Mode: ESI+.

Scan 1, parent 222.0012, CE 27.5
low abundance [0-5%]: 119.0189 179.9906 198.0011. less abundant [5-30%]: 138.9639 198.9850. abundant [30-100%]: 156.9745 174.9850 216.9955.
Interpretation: Likely inorganic or metal-containing ion.

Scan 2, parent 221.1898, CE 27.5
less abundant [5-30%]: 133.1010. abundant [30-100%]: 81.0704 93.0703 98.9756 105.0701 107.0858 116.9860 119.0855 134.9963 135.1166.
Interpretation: C15H25O+; most likely C15H24O as [M+H]+. No structure assigned.
Annotated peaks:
  m/z 81.0704 C6H9+
  m/z 93.0703 C7H9+
  m/z 105.0701 C8H9+
  m/z 107.0858 C8H11+
  m/z 119.0855 C9H11+
  m/z 133.1010 C10H13+ (loss of C5H12O)
  m/z 135.1166 C10H15+ (loss of C5H10O)

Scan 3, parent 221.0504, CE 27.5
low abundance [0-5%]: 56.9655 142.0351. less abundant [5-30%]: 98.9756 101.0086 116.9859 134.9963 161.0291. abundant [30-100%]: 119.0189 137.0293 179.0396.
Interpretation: Neutral losses: C2H2O to 179.0396, C2H4O2 to 161.0291. No formula scored well. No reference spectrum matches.

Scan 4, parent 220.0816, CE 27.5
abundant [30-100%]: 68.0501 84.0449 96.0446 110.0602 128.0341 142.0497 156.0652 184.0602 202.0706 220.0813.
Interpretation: C8H14NO6+; most likely C8H13NO6 as [M+H]+. No structure assigned.
Ranked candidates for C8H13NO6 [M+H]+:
  CC(=O)NC1C(=O)OC(CO)C(O)C1O: 40%
  not listed: 60%
Annotated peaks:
  m/z 68.0501 C4H6N+
  m/z 84.0449 C4H6NO+
  m/z 96.0446 C5H6NO+
  m/z 110.0602 C6H8NO+
  m/z 128.0341 C5H6NO3+ (loss of C3H8O3)
  m/z 142.0497 C6H8NO3+ (loss of C2H6O3)
  m/z 156.0652 C7H10NO3+ (loss of CH2O2 + H2O)
  m/z 184.0602 C8H10NO4+ (loss of 2 H2O)
  m/z 202.0706 C8H12NO5+ (loss of H2O)
  m/z 220.0813 C8H14NO6+ (precursor)

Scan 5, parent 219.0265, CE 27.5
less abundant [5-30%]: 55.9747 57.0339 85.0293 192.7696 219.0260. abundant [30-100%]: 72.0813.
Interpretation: Low-mass fragments fit 57.0339 C3H5O+. No formula scored well. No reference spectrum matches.

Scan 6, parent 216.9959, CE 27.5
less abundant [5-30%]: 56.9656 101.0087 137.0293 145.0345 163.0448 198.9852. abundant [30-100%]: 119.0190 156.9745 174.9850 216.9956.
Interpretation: Neutral losses: C2H2O to 174.9850, C2H4O2 to 156.9745, HPO3 to 137.0293, H3PO4 to 119.0190. No formula scored well. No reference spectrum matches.

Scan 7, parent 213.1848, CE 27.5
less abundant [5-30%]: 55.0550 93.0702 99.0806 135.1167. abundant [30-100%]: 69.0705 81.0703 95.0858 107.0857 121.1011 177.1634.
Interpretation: C13H25O2+; most likely C13H24O2 as [M+H]+. No structure assigned.
Annotated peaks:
  m/z 55.0550 C4H7+
  m/z 69.0705 C5H9+
  m/z 81.0703 C6H9+
  m/z 93.0702 C7H9+
  m/z 95.0858 C7H11+
  m/z 99.0806 C6H11O+
  m/z 107.0857 C8H11+
  m/z 135.1167 C10H15+ (loss of C3H10O2)
  m/z 177.1634 C13H21+ (loss of 2 H2O)

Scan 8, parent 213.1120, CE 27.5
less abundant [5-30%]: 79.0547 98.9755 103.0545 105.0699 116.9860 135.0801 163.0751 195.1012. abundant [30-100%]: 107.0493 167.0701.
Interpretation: [M+H]+ of C11H16O4; best candidate, uncertain: 4-(3-hydroxypropyl)-2,6-dimethoxyphenol, COc1cc(CCCO)cc(OC)c1O.
Ranked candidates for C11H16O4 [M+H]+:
  4-(3-hydroxypropyl)-2,6-dimethoxyphenol, COc1cc(CCCO)cc(OC)c1O: 64%
  not listed: 36%
Annotated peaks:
  m/z 79.0547 C6H7+
  m/z 103.0545 C8H7+
  m/z 105.0699 C8H9+
  m/z 107.0493 C7H7O+
  m/z 135.0801 C9H11O+ (loss of C2H6O3)
  m/z 163.0751 C10H11O2+ (loss of CH6O2)
  m/z 167.0701 C9H11O3+ (loss of C2H6O)
  m/z 195.1012 C11H15O3+ (loss of H2O)

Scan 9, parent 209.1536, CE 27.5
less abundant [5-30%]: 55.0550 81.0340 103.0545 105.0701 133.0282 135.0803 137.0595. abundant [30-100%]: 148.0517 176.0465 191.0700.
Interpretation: Ion formula probably C13H21O2+. Much of the strong signal is not assigned to this ion.

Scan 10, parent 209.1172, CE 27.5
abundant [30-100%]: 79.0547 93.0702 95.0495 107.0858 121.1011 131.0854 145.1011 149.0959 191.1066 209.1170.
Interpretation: [M+H-H2O]+ of C12H18O4; a weak lead is 12-hydroxyjasmonic acid, O=C(O)CC1CCC(=O)C1CC=CCCO or something close to it.
Ranked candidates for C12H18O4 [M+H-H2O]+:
  12-hydroxyjasmonic acid, O=C(O)CC1CCC(=O)C1CC=CCCO: 22%
  4'-hydroxyjasmonic acid, CC(O)C=CCC1C(=O)CCC1CC(=O)O: 6%
  not listed: 72%
Annotated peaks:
  m/z 79.0547 C6H7+
  m/z 93.0702 C7H9+
  m/z 95.0495 C6H7O+
  m/z 107.0858 C8H11+
  m/z 121.1011 C9H13+ (loss of C3H4O3)
  m/z 131.0854 C10H11+ (loss of C2H6O3)
  m/z 145.1011 C11H13+ (loss of CH2O2 + H2O)
  m/z 149.0959 C10H13O+ (loss of C2H4O2)
  m/z 191.1066 C12H15O2+ (loss of H2O)
  m/z 209.1170 C12H17O3+ (precursor)

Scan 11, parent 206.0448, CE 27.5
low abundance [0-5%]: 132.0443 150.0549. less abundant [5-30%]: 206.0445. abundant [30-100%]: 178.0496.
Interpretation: [M+H]+ of C10H7NO4; best candidate, uncertain: xanthurenic acid, O=C(O)c1cc(O)c2cccc(O)c2n1. Likely class: Quinolines and derivatives.
Ranked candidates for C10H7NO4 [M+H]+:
  xanthurenic acid, O=C(O)c1cc(O)c2cccc(O)c2n1: 64%
  6-hydroxykynurenic acid, O=C(O)c1cc(=O)c2cc(O)ccc2[nH]1: 4%
  not listed: 32%
Annotated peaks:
  m/z 178.0496 C9H8NO3+ (loss of CO)
  m/z 206.0445 C10H8NO4+ (precursor)

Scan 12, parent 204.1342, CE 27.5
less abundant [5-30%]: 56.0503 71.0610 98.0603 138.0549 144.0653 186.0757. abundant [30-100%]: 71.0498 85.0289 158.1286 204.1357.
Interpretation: C8H18N3O3+; most likely C8H17N3O3 as [M+H]+. No structure assigned.
Annotated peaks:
  m/z 56.0503 C3H6N+
  m/z 71.0498 C4H7O+
  m/z 71.0610 C3H7N2+
  m/z 85.0289 C4H5O2+
  m/z 98.0603 C5H8NO+
  m/z 144.0653 C6H10NO3+ (loss of C2H8N2)
  m/z 158.1286 C7H16N3O+ (loss of CH2O2)
  m/z 204.1357 C8H18N3O3+ (precursor)

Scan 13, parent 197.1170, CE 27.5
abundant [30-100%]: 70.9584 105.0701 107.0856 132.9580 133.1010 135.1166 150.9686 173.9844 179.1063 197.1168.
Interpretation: C11H17O3+; most likely C11H16O3 as [M+H]+. No structure assigned.
Ranked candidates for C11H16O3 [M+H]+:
  Loliolide, CC1(C)CC(O)CC2(C)OC(=O)C=C12: 14%
  9-ethyl-8-hydroxy-4-oxatricyclo[5.2.1.02,6]decan-3-one, CCC1C(O)C2CC1C1C(=O)OCC21: 3%
  not listed: 83%
Annotated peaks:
  m/z 105.0701 C8H9+ (loss of C3H8O3)
  m/z 107.0856 C8H11+ (loss of C3H6O3)
  m/z 133.1010 C10H13+ (loss of CH2O2 + H2O)
  m/z 135.1166 C10H15+ (loss of CH2O3)
  m/z 179.1063 C11H15O2+ (loss of H2O)
  m/z 197.1168 C11H17O3+ (precursor)

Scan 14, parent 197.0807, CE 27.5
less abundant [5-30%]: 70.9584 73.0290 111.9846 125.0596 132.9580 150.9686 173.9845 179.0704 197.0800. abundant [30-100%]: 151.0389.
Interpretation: [M+H]+ of C10H12O4; best candidate, uncertain: beta-Hydroxypropiovanillone, COc1cc(C(=O)CCO)ccc1O. Likely class: Organooxygen compounds.
Ranked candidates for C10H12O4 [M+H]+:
  beta-Hydroxypropiovanillone, COc1cc(C(=O)CCO)ccc1O: 62%
  not listed: 38%
Annotated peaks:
  m/z 73.0290 C3H5O2+
  m/z 125.0596 C7H9O2+ (loss of C3H4O2)
  m/z 151.0389 C8H7O3+ (loss of C2H6O)
  m/z 179.0704 C10H11O3+ (loss of H2O)
  m/z 197.0800 C10H13O4+ (precursor)

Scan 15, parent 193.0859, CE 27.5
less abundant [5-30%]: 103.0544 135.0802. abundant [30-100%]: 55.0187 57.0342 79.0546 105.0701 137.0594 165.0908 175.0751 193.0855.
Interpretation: C11H13O3+; most likely C11H12O3 as [M+H]+. No structure assigned.
Ranked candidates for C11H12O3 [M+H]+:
  3-(2,6-dimethoxyphenyl)prop-2-enal, COc1cccc(OC)c1C=CC=O: 11%
  3-(2,4-dimethoxyphenyl)prop-2-enal, COc1ccc(C=CC=O)c(OC)c1 (in silico): 4%
  3-(2,5-dimethoxyphenyl)prop-2-enal, COc1ccc(OC)c(C=CC=O)c1: 3%
  not listed: 82%
Annotated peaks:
  m/z 55.0187 C3H3O+
  m/z 57.0342 C3H5O+
  m/z 79.0546 C6H7+
  m/z 103.0544 C8H7+ (loss of C3H6O3)
  m/z 105.0701 C8H9+ (loss of C3H4O3)
  m/z 135.0802 C9H11O+ (loss of C2H2O2)
  m/z 137.0594 C8H9O2+ (loss of C3H4O)
  m/z 165.0908 C10H13O2+ (loss of CO)
  m/z 175.0751 C11H11O2+ (loss of H2O)
  m/z 193.0855 C11H13O3+ (precursor)

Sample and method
Species named by the depositors: Cercis glabra
Acquired on: Q Exactive
Data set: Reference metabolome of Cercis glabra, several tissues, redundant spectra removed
